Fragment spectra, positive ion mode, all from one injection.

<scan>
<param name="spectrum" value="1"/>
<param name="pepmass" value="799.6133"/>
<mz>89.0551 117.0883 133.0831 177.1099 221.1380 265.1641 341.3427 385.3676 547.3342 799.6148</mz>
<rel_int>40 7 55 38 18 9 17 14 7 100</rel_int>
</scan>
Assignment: Peaks explained: 221.1380 C10H21O5+, 177.1099 C8H17O4+. Ion formula probably C42H87O13+. Confidence 0.56. Eluted at 360 s.
Possible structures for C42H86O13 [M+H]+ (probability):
- 0.38 CCCCCCCCCCCCCCCCCCOCCOCCOCCOCCOCCOCCOCCOCCOCCOCCOCCOCCO
- 0.62 something else

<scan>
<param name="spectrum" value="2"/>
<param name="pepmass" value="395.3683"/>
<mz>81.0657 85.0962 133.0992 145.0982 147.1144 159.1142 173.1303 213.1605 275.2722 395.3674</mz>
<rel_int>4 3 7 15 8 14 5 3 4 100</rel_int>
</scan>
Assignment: Ion formula probably C29H47+. A better scan would help confirm this. Eluted at 362 s.

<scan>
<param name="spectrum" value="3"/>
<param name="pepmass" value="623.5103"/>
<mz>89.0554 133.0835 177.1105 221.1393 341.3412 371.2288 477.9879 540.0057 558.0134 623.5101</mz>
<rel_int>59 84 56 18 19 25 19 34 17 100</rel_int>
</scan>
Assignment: Assigned ions: 371.2288 C16H35O9+, 341.3412 C22H45O2+. Likely formula C34H70O9 ([M+H]+, ion C34H71O9+). Eluted at 363 s.

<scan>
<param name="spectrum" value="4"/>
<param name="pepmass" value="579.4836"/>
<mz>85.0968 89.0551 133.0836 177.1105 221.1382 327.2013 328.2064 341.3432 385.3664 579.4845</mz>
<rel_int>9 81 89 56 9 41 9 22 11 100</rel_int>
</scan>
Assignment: Main product ions: 385.3664 C24H49O3+, 341.3432 C22H45O2+, 327.2013 C14H31O8+. Tentatively CCCCCCCCCCCCCCCCCCOCCOCCOCCOCCOCCOCCOCCO or a related isomer (C32H66O8, [M+H]+). Likely class: Organooxygen compounds. Confidence 0.51. Eluted at 364 s.
Possible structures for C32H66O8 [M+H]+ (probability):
- 0.40 CCCCCCCCCCCCCCCCCCOCCOCCOCCOCCOCCOCCOCCO
- 0.60 something else

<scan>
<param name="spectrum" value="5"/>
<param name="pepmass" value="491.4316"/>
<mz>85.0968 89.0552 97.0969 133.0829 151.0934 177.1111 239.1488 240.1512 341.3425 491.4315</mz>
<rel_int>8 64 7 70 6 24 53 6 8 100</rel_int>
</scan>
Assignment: Peaks explained: 341.3425 C22H45O2+, 239.1488 C10H23O6+. Likely formula C28H58O6 ([M+H]+, ion C28H59O6+). Eluted at 366 s.

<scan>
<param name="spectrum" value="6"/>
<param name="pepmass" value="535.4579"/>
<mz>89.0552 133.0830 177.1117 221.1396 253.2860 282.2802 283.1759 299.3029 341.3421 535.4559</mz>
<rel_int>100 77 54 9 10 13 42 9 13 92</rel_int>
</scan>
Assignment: Likely formula C30H62O7 ([M+H]+, ion C30H63O7+). Eluted at 366 s.

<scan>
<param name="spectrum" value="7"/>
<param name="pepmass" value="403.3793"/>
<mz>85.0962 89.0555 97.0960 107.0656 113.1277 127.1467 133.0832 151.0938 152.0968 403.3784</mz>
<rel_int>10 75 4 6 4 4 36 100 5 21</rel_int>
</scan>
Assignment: Ion formula probably C24H51O4+. A better scan would help confirm this. Some main peaks are unassigned, so the spectrum may be mixed. Eluted at 368 s.

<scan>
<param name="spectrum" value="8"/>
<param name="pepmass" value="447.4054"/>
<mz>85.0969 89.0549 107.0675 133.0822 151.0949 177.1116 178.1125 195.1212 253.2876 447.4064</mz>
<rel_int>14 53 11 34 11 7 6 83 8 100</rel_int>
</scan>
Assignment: Main product ions: 195.1212 C8H19O5+, 151.0949 C6H15O4+. Likely formula C26H54O5 ([M+H]+, ion C26H55O5+). Eluted at 368 s.

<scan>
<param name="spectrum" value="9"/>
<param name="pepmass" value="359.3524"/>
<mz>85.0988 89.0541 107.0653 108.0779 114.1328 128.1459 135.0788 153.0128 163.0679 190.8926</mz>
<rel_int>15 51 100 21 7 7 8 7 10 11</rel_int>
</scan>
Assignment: Composition C22H47O3+; not identified further. A better scan would help confirm this. Some main peaks are unassigned, so the spectrum may be mixed. Eluted at 369 s.

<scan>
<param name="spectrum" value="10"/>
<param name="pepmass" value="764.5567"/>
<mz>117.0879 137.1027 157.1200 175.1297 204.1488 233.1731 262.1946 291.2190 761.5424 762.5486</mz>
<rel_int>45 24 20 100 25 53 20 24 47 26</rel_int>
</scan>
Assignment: Ion formula probably C42H79NNaO9+. This ion alone may not settle the call. Eluted at 371 s.

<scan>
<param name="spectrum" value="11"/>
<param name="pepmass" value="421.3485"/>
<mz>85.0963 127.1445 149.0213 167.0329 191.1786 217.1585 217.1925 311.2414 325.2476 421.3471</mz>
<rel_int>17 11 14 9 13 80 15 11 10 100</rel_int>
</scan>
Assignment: Ion formula probably C30H45O+. A better scan would help confirm this. Confidence 0.79. Eluted at 372 s.
Possible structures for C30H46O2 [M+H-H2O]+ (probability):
- 0.10 CC(C)C1C(O)CC2(C)CCC3(C)C(=CCC4C5(C)C=CC(=O)C(C)(C)C5CCC43C)C12
- 0.90 something else

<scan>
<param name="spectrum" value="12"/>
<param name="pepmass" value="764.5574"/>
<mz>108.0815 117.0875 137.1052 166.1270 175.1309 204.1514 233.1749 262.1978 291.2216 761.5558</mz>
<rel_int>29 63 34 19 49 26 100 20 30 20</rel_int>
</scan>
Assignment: A weak lead: HexCer 36:2;O3, C42H79NO9, [M+Na]+. This ion alone may not settle the call. Confidence 0.58. Eluted at 372 s.

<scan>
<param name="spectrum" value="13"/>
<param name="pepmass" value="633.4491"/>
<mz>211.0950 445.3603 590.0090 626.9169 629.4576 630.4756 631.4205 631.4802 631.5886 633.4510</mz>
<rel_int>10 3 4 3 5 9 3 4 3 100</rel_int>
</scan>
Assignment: Ion formula probably C39H62NaO5+. This ion alone may not settle the call. Eluted at 374 s.

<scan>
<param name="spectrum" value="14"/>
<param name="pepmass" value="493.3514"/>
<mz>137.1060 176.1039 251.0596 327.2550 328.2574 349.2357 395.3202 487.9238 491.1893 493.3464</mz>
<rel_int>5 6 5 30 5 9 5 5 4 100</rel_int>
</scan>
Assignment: Composition C27H50NaO6+; not identified further. A better scan would help confirm this. Eluted at 375 s.

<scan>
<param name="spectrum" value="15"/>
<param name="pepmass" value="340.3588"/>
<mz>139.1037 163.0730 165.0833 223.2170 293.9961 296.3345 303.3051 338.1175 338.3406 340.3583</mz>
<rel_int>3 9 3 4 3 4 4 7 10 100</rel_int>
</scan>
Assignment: Ion formula probably C22H46NO+. A better scan would help confirm this. Eluted at 380 s.

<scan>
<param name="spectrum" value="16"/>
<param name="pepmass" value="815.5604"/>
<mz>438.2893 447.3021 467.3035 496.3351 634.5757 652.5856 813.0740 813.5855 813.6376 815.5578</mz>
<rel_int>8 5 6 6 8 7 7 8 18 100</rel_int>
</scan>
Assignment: Ion formula probably C46H81NaO8P+. This ion alone may not settle the call. Eluted at 381 s.

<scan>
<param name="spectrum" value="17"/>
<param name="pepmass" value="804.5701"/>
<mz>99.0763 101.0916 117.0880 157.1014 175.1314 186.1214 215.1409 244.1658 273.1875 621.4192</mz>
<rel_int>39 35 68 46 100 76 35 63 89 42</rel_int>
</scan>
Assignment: Unknown. Eluted at 382 s.

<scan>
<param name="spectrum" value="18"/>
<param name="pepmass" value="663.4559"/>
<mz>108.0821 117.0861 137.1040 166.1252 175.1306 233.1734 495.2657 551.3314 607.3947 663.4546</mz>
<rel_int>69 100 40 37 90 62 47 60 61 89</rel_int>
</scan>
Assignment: Mass differences fit C4H8 to 607.3947. Composition C42H64O4P+; not identified further. A better scan would help confirm this. Eluted at 382 s.

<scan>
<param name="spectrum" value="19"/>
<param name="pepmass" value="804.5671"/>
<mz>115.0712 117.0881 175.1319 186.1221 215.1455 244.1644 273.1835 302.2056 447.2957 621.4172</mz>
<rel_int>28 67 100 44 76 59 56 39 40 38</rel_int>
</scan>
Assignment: Ion formula probably C45H79N3O7P+. This ion alone may not settle the call. Confidence 0.55. Eluted at 383 s.

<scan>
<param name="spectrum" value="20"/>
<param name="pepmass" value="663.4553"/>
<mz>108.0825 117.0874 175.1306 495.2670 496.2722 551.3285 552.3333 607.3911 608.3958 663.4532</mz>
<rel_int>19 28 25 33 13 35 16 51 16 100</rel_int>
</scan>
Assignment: Mass differences fit C4H8 to 607.3911. Main product ions: 607.3911 C38H56O4P+, 551.3285 C34H48O4P+. [M+H]+ of C42H63O4P; best candidate, uncertain: Tris(2,4-di-tert-butylphenyl)phosphate, CC(C)(C)c1ccc(OP(=O)(Oc2ccc(C(C)(C)C)cc2C(C)(C)C)Oc2ccc(C(C)(C)C)cc2C(C)(C)C)c(C(C)(C)C)c1. Likely class: Organic phosphoric acids and derivatives. Confidence 0.52. Eluted at 384 s.
Possible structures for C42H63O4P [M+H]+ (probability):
- 0.52 Tris(2,4-di-tert-butylphenyl)phosphate, CC(C)(C)c1ccc(OP(=O)(Oc2ccc(C(C)(C)C)cc2C(C)(C)C)Oc2ccc(C(C)(C)C)cc2C(C)(C)C)c(C(C)(C)C)c1
- 0.06 tris(2,6-ditert-butylphenyl) phosphate, CC(C)(C)c1cccc(C(C)(C)C)c1OP(=O)(Oc1c(C(C)(C)C)cccc1C(C)(C)C)Oc1c(C(C)(C)C)cccc1C(C)(C)C
- 0.42 something else

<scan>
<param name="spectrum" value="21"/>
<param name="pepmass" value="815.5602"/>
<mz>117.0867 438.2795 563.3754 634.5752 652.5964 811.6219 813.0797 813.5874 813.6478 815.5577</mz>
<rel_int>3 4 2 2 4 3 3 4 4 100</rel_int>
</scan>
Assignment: Ion formula probably C46H81NaO8P+. This ion alone may not settle the call. Eluted at 384 s.

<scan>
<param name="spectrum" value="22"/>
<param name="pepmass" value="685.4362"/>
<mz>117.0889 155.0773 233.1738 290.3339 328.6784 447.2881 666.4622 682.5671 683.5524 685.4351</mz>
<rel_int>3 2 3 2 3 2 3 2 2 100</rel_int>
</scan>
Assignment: Composition C42H63NaO4P+; not identified further. This ion alone may not settle the call. Eluted at 384 s.

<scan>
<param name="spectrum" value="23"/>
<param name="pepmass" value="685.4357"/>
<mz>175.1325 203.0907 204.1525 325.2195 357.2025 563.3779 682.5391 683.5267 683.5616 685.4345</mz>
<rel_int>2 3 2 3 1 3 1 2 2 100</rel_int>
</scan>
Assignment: Composition C42H63NaO4P+; not identified further. This ion alone may not settle the call. Eluted at 385 s.

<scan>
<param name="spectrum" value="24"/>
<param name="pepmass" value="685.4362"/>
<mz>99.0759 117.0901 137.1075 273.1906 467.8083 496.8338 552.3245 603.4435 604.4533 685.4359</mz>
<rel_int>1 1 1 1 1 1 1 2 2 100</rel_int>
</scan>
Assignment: Composition C42H63NaO4P+; not identified further. This ion alone may not settle the call. Eluted at 386 s.

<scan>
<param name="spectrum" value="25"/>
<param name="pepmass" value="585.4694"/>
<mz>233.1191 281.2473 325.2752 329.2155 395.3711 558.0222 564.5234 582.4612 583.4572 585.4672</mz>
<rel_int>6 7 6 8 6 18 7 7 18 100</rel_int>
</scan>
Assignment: Ion formula probably C32H66NaO7+. This ion alone may not settle the call. Eluted at 392 s.

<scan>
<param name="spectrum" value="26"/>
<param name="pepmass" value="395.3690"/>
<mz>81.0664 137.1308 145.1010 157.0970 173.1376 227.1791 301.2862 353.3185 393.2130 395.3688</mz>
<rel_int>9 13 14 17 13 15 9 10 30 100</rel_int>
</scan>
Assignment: Mass differences fit C3H6 to 353.3185. Ion formula probably C29H47+. A better scan would help confirm this. Eluted at 403 s.

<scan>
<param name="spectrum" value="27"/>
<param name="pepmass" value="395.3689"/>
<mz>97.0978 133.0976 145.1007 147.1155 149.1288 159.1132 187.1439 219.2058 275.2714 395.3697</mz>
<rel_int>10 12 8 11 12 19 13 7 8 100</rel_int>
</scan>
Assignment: Ion formula probably C29H47+. A better scan would help confirm this. Eluted at 404 s.

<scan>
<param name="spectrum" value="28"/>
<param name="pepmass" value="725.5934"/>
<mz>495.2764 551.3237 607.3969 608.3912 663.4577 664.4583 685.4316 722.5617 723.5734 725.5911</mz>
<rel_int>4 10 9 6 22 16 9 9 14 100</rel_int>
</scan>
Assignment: No confident match or formula. Eluted at 406 s.

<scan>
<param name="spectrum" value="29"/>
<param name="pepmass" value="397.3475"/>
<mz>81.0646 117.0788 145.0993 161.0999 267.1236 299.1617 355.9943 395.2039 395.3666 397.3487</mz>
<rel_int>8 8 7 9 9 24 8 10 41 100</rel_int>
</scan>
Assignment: Ion formula probably C28H45O+. A better scan would help confirm this. Eluted at 407 s.

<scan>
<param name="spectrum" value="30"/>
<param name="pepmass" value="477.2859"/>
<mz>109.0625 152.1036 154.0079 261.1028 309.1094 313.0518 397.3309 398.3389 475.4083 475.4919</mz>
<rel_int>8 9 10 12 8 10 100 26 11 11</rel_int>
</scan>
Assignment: Mass differences fit SO3 to 397.3309. Ion formula probably C22H46NaO7S+. A better scan would help confirm this. Confidence 0.72. Eluted at 413 s.
Possible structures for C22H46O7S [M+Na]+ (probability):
- 0.32 2-[2-(2-hexadecoxyethoxy)ethoxy]ethyl hydrogen sulfate, CCCCCCCCCCCCCCCCOCCOCCOCCOS(=O)(=O)O
- 0.68 something else

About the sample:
Source: Homo sapiens
Mass spectrometer: maXis
Clinical group: healthy
Material: skin
Project: DrugMetabolism
Tags: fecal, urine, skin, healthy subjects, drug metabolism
